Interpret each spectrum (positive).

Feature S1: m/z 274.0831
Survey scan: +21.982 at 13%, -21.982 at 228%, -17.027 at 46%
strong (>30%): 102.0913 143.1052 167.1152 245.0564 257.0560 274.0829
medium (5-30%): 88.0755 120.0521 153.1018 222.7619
Losses from the precursor: NH3 to 257.0560. Low-mass fragments fit 102.0913 C5H12NO+, 88.0755 C4H10NO+. No formula scored well. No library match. Retention time: 11.0 min. Energy setting: 35.

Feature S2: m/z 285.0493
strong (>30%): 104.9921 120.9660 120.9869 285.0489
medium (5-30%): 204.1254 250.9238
Reads as inorganic or metal-containing ion. Estimated probability 0.65. The spectrum may be mixed. Retention time: 10.8 min. Energy setting: 35.

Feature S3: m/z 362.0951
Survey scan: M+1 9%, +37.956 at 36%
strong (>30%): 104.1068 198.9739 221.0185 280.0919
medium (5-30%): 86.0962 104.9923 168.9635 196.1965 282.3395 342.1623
Low-mass fragments fit 104.1068 C5H14NO+, 86.0962 C5H12N+. Often a marker: 104.1068 (choline), 86.0962 (leucine or isoleucine immonium); isomers are possible. No formula scored well. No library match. Retention time: 11.8 min. Energy setting: 35.

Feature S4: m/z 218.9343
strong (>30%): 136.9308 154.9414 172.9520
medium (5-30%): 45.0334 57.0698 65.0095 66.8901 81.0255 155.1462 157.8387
Reads as inorganic or metal-containing ion. Estimated probability 0.80. The spectrum may be mixed. Retention time: 14.7 min. Energy setting: 35.

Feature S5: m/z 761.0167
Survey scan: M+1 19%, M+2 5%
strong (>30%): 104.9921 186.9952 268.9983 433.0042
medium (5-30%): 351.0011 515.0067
Reads as salt cluster ion (C18H27O18Na10+). Estimated probability 0.63. Retention time: 10.5 min. Energy setting: 35.

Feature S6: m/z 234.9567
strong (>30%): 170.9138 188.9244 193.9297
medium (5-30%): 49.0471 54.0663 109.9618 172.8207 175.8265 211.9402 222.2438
Reads as inorganic or metal-containing ion. Estimated probability 0.80. Retention time: 13.9 min. Energy setting: 35.

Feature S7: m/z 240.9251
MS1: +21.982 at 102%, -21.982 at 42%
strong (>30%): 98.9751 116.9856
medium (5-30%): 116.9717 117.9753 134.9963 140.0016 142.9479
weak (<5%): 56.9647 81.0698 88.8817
Reads as inorganic or metal-containing ion. Estimated probability 0.65. Retention time: 12.6 min. Energy setting: 35.

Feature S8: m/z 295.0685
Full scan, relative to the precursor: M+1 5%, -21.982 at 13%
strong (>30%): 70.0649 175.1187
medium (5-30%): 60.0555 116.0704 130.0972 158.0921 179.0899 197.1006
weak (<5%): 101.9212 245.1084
Low-mass fragments fit 158.0921 C6H12N3O2+, 130.0972 C5H12N3O+, 116.0704 C5H10NO2+, 70.0649 C4H8N+. Often a marker: 70.0649 (proline immonium); isomers are possible. No formula scored well. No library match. Retention time: 12.9 min. Energy setting: 35.

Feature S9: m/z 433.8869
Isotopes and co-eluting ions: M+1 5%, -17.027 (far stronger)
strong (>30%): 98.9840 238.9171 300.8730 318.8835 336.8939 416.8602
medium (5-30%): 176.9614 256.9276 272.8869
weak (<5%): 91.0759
Reads as inorganic or metal-containing ion. Estimated probability 0.80. Retention time: 12.5 min. Energy setting: 35.

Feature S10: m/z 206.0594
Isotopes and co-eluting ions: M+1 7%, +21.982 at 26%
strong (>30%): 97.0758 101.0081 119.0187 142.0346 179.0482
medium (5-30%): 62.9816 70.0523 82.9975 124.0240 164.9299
Losses from the precursor: HCN to 179.0482. Low-mass fragments fit 97.0758 C5H9N2+. No formula scored well. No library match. Retention time: 12.3 min. Energy setting: 35.

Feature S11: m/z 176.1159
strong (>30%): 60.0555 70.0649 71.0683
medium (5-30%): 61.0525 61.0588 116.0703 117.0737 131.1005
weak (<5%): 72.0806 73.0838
Low-mass fragments fit 116.0703 C5H10NO2+, 70.0649 C4H8N+. Often a marker: 70.0649 (proline immonium); isomers are possible. No formula scored well. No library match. The spectrum may be mixed. Retention time: 12.8 min. Energy setting: 35.

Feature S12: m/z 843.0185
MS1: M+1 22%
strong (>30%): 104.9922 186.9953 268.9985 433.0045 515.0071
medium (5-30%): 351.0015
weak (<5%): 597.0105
Reads as salt cluster ion (C20H30O20Na11+). Estimated probability 0.67. Retention time: 10.5 min. Energy setting: 35.

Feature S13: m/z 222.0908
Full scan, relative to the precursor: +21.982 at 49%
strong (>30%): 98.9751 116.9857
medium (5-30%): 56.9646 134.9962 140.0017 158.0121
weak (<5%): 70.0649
Reads as calcium adduct ion (CaC9H19O2Na+). Estimated probability 0.57. Retention time: 11.3 min. Energy setting: 35.

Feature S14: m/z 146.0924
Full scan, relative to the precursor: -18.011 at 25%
strong (>30%): 43.0177 [C2H3O+] 45.0333 [C2H5O+] 62.9288 64.9270 86.0598 [C4H8NO+ (CH4N2O lost)] 87.0438 [C4H7O2+ (CH5N3 lost)] 146.0921 [C5H12N3O2+ precursor]
medium (5-30%): 43.0289 60.0554 69.0333 [C4H5O+ (CH7N3O lost)]
Tentatively 4-guanidinobutanoic acid, NC(N)=NCCCC(=O)O or a related isomer (C5H11N3O2, [M+H]+). Likely class: Carboxylic acids and derivatives. Estimated probability 0.70. Retention time: 12.8 min. Energy setting: 35.
Chance of each structure for C5H11N3O2 [M+H]+: 4-guanidinobutanoic acid, NC(N)=NCCCC(=O)O, p=0.31; 4-(hydrazinylmethylideneamino)butanoic acid, NN=CNCCCC(=O)O, p=0.06; other, p=0.63

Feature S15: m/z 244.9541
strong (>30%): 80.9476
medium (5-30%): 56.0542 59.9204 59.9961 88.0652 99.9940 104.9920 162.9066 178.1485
Reads as salt cluster ion (C4H6O4ClNa4+). Estimated probability 0.97. Retention time: 11.3 min. Energy setting: 35.

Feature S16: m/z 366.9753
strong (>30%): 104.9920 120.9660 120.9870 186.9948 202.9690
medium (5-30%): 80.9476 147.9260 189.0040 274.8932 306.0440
Reads as salt cluster ion (C6H12O10PNa4+). Estimated probability 0.93. Retention time: 10.7 min. Energy setting: 35.

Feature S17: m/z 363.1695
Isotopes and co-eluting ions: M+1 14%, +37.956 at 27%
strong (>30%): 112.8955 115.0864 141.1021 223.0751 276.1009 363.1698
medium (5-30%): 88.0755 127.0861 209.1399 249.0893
Low-mass fragments fit 141.1021 C7H13N2O+, 127.0861 C6H11N2O+, 115.0864 C5H11N2O+, 88.0755 C4H10NO+. No formula scored well. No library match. Retention time: 10.2 min. Energy setting: 35.

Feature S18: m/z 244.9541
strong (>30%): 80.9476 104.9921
Reads as salt cluster ion (C4H6O4ClNa4+). A better scan would help confirm this. Estimated probability 0.95. Retention time: 10.5 min. Energy setting: 35.

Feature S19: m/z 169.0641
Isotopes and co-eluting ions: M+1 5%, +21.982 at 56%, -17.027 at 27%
strong (>30%): 44.0493 [C2H6N+] 70.0649 [C4H8N+ (H5NO3S lost)] 152.0373 [C4H10NO3S+ (NH3 lost)]
medium (5-30%): 42.0337 [C2H4N+] 45.0334 [C2H5O+] 45.0479 56.0493 [C3H6N+] 68.0493 [C4H6N+] 81.0698 135.8715
Tentatively 2-(2-aminoethylamino)ethanesulfonic acid, NCCNCCS(=O)(=O)O (C4H12N2O3S, [M+H]+). Likely class: Organic sulfonic acids and derivatives. Estimated probability 0.65. Retention time: 11.4 min. Energy setting: 35.
Chance of each structure for C4H12N2O3S [M+H]+: 2-(2-aminoethylamino)ethanesulfonic acid, NCCNCCS(=O)(=O)O, p=0.65; 2-(1-aminoethylamino)ethanesulfonic acid, CC(N)NCCS(=O)(=O)O, p=0.03; other, p=0.32

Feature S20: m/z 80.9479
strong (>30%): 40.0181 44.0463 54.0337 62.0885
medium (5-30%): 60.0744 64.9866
No formula scored well. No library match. The spectrum may be mixed. Retention time: 11.2 min. Energy setting: 35.

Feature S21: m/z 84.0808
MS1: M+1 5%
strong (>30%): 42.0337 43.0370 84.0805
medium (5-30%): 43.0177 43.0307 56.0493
Best ion formula, uncertain: C5H10N+. Retention time: 12.9 min. Energy setting: 35.

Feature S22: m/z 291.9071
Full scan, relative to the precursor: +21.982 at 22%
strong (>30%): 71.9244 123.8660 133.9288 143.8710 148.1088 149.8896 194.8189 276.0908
Reads as inorganic or metal-containing ion. Estimated probability 0.65. Retention time: 13.8 min. Energy setting: 35.

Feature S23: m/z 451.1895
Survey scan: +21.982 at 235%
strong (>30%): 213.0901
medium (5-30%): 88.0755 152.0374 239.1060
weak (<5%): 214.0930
Low-mass fragments fit 88.0755 C4H10NO+. Candidate ion formulas, none certain: C22H31N2O6S+ (score 0.44, explains 94%). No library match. Retention time: 11.0 min. Energy setting: 35.

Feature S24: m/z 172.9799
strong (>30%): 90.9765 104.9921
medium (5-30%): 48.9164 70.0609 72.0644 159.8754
Reads as salt cluster ion (C3H4O4Na3+). Estimated probability 0.97. Retention time: 10.5 min. Energy setting: 35.

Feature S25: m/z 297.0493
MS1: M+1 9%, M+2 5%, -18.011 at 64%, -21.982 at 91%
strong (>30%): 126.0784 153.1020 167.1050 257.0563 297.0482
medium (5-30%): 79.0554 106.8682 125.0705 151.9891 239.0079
Low-mass fragments fit 125.0705 C6H9N2O+. No formula scored well. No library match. Retention time: 10.4 min. Energy setting: 35.

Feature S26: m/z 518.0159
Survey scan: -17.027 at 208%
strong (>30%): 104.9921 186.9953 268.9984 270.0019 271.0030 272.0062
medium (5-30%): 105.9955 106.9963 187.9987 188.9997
Reads as iron adduct ion (FeC16H20N3O11S+). Estimated probability 0.55. Retention time: 10.5 min. Energy setting: 35.

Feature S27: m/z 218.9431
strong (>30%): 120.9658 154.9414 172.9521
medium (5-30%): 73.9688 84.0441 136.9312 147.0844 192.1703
Reads as inorganic or metal-containing ion. Estimated probability 0.80. The spectrum may be mixed. Retention time: 12.5 min. Energy setting: 35.

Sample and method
Organism or sample type: Homo sapiens
Acquired on: Thermo Orbitrap Fusion Lumos Tribrid
Sample metadata: material: CAR-T cells; treatment: untreated control; health: leukemia, short-term responder to CD19 CAR T therapy; method: HILIC positive mode; outcome: Short term responders
Study: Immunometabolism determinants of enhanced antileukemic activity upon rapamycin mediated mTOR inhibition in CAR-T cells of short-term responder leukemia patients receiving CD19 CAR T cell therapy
